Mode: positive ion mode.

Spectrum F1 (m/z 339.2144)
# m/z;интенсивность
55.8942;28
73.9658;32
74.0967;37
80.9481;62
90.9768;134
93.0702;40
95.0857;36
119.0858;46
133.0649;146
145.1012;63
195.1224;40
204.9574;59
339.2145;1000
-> Tentative composition C17H32NaO5+. It comes off at 286 s.

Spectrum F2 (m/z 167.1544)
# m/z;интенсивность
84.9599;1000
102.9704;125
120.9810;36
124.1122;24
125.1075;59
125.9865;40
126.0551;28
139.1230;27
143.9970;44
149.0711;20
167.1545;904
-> Tentative composition C10H19N2+. This spectrum alone may not be enough to confirm it. Some main peaks are unassigned, so the spectrum may be mixed. It comes off at 283 s.

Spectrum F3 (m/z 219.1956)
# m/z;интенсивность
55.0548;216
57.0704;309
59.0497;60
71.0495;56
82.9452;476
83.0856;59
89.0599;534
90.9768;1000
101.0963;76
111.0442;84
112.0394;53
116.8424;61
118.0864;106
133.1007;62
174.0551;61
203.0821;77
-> Main product ions: 101.0963 C6H13O+, 57.0704 C4H9+, 55.0548 C4H7+. Tentative composition C12H27O3+. It comes off at 288 s.

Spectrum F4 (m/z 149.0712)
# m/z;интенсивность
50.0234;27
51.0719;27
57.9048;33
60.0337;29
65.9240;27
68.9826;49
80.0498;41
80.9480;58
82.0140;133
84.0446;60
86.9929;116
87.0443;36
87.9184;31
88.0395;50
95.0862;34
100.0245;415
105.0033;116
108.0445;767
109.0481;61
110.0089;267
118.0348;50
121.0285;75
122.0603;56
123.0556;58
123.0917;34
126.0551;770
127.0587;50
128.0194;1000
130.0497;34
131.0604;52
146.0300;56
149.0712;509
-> Ion formula C8H9N2O+; adduct and structure open. A better scan would help confirm this. Some main peaks are unassigned, so the spectrum may be mixed. It comes off at 274 s.

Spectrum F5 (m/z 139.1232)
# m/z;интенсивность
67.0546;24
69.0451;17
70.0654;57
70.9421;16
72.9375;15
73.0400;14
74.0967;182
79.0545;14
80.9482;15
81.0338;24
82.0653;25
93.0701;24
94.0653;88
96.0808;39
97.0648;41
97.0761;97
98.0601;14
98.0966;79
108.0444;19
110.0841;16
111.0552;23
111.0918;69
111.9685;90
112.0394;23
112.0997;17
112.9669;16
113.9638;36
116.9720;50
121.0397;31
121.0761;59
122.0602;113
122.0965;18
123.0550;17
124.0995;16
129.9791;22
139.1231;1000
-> Mass differences fit C2H4 to 111.0918, C3H6 to 97.0761, C2H7N to 94.0653. Fragment formulas: 97.0761 C5H9N2+, 94.0653 C6H8N+, 74.0967 C4H12N+. Tentative composition C8H15N2+. It comes off at 274 s.

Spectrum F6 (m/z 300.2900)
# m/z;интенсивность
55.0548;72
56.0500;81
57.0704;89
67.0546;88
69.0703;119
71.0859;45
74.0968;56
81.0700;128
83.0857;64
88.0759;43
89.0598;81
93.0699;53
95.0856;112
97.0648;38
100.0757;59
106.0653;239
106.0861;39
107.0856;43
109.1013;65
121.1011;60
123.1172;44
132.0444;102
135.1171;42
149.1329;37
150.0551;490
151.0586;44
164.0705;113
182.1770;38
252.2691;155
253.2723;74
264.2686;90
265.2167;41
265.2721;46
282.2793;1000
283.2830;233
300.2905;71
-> Mass differences fit H2O to 282.2793. Fragment formulas: 282.2793 C18H36NO+, 252.2691 C17H34N+. Tentatively the lipid SPB 18:1;O2 (C18H37NO2, [M+H]+). It comes off at 279 s.

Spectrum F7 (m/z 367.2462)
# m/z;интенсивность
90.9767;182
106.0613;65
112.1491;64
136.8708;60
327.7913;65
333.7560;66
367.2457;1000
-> Ion formula C19H36NaO5+; adduct and structure open. Another ion of the same compound would help confirm this. It comes off at 287 s.

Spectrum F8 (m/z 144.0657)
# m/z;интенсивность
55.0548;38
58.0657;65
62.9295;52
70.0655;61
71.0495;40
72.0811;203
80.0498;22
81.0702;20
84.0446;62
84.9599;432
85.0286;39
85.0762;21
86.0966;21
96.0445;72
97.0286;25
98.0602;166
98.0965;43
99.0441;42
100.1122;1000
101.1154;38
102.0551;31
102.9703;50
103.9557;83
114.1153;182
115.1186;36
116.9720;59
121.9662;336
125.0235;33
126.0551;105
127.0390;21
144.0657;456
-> Mass differences fit H2O to 126.0551, CH2O2 to 98.0602. Ion formula C6H10NO3+; adduct and structure open. Another ion of the same compound would help confirm this. Some main peaks are unassigned, so the spectrum may be mixed. It comes off at 273 s.

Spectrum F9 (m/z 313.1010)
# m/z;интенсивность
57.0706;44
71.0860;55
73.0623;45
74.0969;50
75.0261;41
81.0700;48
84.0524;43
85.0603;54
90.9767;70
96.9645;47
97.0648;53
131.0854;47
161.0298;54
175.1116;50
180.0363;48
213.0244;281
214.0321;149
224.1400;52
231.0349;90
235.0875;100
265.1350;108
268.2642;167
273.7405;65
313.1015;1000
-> Low-mass fragments fit 131.0854 C10H11+, 97.0648 C6H9O+, 81.0700 C6H9+, 74.0969 C4H12N+, 71.0860 C5H11+. Formula: undetermined. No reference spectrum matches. It comes off at 269 s.

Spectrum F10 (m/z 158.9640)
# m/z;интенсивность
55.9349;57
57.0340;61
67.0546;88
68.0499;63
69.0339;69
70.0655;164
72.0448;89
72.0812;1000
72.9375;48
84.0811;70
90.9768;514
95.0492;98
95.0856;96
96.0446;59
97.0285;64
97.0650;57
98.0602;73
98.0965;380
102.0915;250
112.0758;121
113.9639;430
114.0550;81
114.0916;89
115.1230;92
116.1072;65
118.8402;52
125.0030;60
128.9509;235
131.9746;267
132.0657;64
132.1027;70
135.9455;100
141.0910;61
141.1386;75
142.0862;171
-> Likely inorganic or metal-containing ion. A better scan would help confirm this. It comes off at 278 s.

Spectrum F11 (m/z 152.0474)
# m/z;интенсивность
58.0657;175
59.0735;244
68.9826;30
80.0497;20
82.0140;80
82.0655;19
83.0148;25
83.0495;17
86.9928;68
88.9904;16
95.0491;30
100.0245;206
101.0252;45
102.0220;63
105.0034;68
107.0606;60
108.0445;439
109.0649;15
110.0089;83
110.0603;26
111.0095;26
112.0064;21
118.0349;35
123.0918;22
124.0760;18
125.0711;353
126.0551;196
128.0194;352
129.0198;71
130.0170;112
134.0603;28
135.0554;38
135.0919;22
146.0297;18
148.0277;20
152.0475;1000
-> Tentative composition C6H11KNO+. Another ion of the same compound would help confirm this. Some main peaks are unassigned, so the spectrum may be mixed. It comes off at 275 s.

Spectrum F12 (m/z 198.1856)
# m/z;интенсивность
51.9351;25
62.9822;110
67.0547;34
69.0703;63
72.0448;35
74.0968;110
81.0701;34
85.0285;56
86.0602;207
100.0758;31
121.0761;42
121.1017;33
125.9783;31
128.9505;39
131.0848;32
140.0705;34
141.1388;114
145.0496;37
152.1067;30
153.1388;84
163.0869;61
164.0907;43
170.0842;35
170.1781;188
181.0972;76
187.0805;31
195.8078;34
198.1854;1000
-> Fragments: 86.0602 C4H8NO+, 74.0968 C4H12N+, 69.0703 C5H9+. C12H24NO+; most likely C12H23NO as [M+H]+. No structure assigned. It comes off at 274 s.

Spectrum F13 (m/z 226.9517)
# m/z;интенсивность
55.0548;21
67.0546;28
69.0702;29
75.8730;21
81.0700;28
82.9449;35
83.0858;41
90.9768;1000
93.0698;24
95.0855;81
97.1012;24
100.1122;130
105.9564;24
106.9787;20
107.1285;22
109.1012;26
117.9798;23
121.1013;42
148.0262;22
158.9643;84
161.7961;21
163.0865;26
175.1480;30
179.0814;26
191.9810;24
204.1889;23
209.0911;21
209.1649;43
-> Reads as salt cluster ion (C3H3O6Na4+). It comes off at 289 s.

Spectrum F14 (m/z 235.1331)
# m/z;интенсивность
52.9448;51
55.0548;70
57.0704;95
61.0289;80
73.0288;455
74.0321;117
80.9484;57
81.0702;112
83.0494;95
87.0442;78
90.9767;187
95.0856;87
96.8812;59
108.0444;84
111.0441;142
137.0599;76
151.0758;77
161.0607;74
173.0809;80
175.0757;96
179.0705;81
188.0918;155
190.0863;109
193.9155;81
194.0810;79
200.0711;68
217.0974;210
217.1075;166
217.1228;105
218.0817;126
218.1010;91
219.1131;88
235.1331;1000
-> Mass differences fit H2O to 217.1228, C4H8 to 179.0705. Assigned ions: 217.1228 C14H17O2+, 111.0441 C6H7O2+, 81.0702 C6H9+, 73.0288 C3H5O2+. Ion formula C14H19O3+; adduct and structure open. It comes off at 273 s.

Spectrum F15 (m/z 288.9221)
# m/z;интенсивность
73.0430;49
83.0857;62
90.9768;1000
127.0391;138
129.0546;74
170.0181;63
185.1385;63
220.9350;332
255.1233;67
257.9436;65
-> Likely inorganic or metal-containing ion. It comes off at 286 s.

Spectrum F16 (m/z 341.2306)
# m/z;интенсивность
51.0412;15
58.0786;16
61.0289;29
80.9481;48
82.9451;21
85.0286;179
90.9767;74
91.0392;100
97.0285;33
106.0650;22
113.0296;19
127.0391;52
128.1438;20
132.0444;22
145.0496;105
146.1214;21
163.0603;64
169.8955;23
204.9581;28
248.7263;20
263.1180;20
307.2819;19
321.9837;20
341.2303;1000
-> Low-mass fragments fit 163.0603 C6H11O5+, 145.0496 C6H9O4+, 127.0391 C6H7O3+, 106.0650 C7H8N+, 97.0285 C5H5O2+, 91.0392 C3H7O3+, 85.0286 C4H5O2+, 61.0289 C2H5O2+. Possible markers: 163.0603 (hexose oxonium). Formula: undetermined. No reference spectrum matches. It comes off at 270 s.

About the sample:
Species: Homo sapiens
Mass spectrometer: Q Exactive
Sample: material: human milk
Keywords: Human milk, Breastmilk
Accession: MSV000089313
